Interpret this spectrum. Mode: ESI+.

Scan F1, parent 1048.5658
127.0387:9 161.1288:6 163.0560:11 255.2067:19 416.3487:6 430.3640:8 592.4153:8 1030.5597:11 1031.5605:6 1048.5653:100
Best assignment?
Best ion formula, uncertain: C51H86NO21+. A better scan would help confirm this. RT = 219 s

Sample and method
Sample origin: Solanum lycopersicum
Instrument: maXis
Material: petiole
Method: maXis QTOF, C18, positive mode
Study: 3D Nightshade MaXis
Keywords: Plant, Metabolomics, Untargeted Metabolomics, Nightshade
